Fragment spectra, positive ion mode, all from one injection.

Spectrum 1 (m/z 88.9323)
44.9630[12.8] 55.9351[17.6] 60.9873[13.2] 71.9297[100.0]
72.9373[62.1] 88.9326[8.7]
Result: Reads as inorganic or metal-containing ion.

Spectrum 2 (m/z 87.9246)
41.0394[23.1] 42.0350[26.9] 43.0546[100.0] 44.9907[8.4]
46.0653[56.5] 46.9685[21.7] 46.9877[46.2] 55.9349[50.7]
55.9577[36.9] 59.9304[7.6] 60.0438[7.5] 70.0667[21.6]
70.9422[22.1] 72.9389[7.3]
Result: Unassigned.

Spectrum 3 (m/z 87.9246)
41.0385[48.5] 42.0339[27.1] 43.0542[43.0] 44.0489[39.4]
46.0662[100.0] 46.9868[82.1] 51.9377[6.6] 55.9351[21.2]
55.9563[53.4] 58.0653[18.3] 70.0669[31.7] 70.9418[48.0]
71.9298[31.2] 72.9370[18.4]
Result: No annotation.

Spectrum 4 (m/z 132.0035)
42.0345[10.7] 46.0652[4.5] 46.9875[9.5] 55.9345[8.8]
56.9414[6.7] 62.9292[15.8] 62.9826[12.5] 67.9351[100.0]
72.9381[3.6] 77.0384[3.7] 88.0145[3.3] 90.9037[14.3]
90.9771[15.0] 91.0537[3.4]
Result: Reads as inorganic or metal-containing ion.

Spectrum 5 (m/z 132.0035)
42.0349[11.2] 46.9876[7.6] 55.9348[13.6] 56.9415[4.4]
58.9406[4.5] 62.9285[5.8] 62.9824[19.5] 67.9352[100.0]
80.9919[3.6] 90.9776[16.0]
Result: Reads as inorganic or metal-containing ion.

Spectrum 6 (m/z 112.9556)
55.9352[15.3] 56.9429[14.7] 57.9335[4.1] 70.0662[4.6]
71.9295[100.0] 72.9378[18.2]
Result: Reads as inorganic or metal-containing ion.

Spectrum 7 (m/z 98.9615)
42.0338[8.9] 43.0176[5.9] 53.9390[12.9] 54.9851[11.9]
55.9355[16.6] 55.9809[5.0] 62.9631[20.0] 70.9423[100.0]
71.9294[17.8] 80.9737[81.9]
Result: Reads as inorganic or metal-containing ion.

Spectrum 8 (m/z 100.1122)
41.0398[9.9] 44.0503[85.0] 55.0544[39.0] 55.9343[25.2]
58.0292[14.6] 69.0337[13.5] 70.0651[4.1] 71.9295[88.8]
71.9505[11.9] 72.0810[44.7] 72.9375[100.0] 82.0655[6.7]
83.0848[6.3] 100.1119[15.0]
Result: Ion C6H14N+, likely [M+H]+ of C6H13N; structure open. Some main peaks are unassigned, so the spectrum may be mixed.

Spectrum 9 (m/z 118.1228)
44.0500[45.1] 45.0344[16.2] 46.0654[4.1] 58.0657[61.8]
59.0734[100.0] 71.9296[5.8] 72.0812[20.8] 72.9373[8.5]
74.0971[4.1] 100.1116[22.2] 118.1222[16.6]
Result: Likely N,N-Diethylethanolamine, CCN(CC)CCO (C6H15NO, [M+H]+). Class: Organonitrogen compounds.
Ranked candidates for C6H15NO [M+H]+: N,N-Diethylethanolamine, CCN(CC)CCO 80%; none of these 20%
Peak formulas, by exact mass: 44.0500 C2H6N+ (C4H10O lost); 45.0344 C2H5O+ (C4H11N lost); 46.0654 C2H8N+ (C4H8O lost); 58.0657 C3H8N+ (C3H8O lost); 72.0812 C4H10N+ (C2H6O lost); 74.0971 C4H12N+ (C2H4O lost); 100.1116 C6H14N+ (H2O lost); 118.1222 C6H16NO+ precursor

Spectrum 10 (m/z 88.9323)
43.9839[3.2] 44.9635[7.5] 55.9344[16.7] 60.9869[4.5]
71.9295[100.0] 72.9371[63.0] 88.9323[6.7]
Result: Reads as inorganic or metal-containing ion.

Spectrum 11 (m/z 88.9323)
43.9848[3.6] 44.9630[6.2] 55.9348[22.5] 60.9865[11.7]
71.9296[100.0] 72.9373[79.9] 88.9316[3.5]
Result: Reads as inorganic or metal-containing ion.

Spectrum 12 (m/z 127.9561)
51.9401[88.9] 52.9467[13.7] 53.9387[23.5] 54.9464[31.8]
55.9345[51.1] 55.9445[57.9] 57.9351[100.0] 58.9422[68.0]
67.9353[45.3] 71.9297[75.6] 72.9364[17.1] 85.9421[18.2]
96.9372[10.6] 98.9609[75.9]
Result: Reads as inorganic or metal-containing ion.

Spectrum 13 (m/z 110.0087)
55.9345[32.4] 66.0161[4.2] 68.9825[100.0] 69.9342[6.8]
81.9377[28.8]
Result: Reads as inorganic or metal-containing ion.

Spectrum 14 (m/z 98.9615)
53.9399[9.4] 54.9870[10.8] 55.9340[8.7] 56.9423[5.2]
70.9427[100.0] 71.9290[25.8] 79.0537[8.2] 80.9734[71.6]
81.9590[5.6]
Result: Reads as inorganic or metal-containing ion.

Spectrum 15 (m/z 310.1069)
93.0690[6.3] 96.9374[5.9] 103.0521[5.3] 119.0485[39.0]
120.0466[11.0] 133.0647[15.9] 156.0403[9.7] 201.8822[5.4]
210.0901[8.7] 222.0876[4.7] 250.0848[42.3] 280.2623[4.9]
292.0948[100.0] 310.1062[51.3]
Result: [M+H]+ of C18H15NO4; best candidate, uncertain: O=C(O)CCc1nc(-c2ccc(O)cc2)c(-c2ccccc2)o1. Class: Azoles.
Ranked candidates for C18H15NO4 [M+H]+: O=C(O)CCc1nc(-c2ccc(O)cc2)c(-c2ccccc2)o1 51%; O=C(O)CCc1nc(-c2ccccc2)c(-c2ccc(O)cc2)o1 11%; none of these 38%
Peak formulas, by exact mass: 93.0690 C7H9+; 119.0485 C8H7O+ (C10H9NO3 lost); 133.0647 C9H9O+ (C9H7NO3 lost); 210.0901 C14H12NO+ (C4H4O3 lost); 250.0848 C16H12NO2+ (C2H4O2 lost); 292.0948 C18H14NO3+ (H2O lost); 310.1062 C18H16NO4+ precursor

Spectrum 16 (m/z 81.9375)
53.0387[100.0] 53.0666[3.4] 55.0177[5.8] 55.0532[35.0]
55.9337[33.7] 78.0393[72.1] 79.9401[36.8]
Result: Unknown.

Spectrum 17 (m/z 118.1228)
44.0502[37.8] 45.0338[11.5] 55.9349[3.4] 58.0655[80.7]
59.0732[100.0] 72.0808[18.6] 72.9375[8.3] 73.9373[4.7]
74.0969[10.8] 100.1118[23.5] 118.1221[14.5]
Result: Likely N,N-Diethylethanolamine, CCN(CC)CCO (C6H15NO, [M+H]+). Class: Organonitrogen compounds.
Ranked candidates for C6H15NO [M+H]+: N,N-Diethylethanolamine, CCN(CC)CCO 80%; none of these 20%
Peak formulas, by exact mass: 44.0502 C2H6N+ (C4H10O lost); 45.0338 C2H5O+ (C4H11N lost); 58.0655 C3H8N+ (C3H8O lost); 72.0808 C4H10N+ (C2H6O lost); 74.0969 C4H12N+ (C2H4O lost); 100.1118 C6H14N+ (H2O lost); 118.1221 C6H16NO+ precursor

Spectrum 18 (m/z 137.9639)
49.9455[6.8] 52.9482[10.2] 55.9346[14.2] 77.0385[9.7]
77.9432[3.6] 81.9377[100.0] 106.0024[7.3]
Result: Reads as inorganic or metal-containing ion.

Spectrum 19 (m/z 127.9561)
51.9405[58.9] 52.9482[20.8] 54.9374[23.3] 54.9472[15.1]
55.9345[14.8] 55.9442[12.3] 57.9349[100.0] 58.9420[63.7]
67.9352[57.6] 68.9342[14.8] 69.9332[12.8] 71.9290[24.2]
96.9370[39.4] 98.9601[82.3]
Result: Reads as inorganic or metal-containing ion.

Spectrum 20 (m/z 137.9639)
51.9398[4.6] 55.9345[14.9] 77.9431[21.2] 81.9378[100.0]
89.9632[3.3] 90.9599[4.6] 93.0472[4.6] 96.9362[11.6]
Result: Reads as inorganic or metal-containing ion.

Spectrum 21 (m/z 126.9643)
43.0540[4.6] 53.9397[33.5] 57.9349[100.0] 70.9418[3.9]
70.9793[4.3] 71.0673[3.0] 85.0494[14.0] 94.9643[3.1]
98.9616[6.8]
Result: Reads as inorganic or metal-containing ion.

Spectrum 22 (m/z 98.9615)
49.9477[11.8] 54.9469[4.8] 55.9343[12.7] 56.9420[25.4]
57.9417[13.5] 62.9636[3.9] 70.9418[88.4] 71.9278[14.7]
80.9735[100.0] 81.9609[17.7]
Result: Reads as inorganic or metal-containing ion.

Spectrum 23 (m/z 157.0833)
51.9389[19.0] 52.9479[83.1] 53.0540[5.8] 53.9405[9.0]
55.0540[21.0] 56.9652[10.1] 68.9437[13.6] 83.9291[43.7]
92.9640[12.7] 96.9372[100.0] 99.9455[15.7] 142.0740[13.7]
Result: Reads as inorganic or metal-containing ion.

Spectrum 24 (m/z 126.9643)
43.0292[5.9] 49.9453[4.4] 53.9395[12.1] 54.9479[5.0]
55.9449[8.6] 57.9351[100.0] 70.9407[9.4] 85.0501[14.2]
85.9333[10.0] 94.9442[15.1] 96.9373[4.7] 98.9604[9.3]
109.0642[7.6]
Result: Reads as inorganic or metal-containing ion.

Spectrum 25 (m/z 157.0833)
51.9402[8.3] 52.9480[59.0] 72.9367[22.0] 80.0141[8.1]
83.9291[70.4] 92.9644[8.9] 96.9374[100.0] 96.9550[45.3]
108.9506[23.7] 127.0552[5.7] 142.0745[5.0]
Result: Reads as inorganic or metal-containing ion.

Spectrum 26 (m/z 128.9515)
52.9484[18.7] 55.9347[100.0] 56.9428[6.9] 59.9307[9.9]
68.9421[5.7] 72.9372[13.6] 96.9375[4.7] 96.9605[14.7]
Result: Reads as inorganic or metal-containing ion.

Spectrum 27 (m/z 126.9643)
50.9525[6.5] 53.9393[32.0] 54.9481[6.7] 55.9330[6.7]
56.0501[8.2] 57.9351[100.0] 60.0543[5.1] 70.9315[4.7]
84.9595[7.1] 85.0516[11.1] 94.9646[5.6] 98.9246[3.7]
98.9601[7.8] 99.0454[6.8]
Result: Reads as inorganic or metal-containing ion.

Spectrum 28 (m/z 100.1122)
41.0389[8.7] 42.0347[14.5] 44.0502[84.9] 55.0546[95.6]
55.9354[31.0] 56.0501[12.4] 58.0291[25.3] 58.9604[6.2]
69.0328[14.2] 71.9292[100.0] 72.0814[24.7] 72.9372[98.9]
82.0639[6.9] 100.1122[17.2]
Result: Ion C6H14N+, likely [M+H]+ of C6H13N; structure open.

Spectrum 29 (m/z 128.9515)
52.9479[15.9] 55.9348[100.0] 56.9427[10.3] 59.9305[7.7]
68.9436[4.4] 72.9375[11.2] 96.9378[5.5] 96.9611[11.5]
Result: Reads as inorganic or metal-containing ion.

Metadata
Organism: Homo sapiens
Instrument: 6545 Q-TOF LC/MS
Data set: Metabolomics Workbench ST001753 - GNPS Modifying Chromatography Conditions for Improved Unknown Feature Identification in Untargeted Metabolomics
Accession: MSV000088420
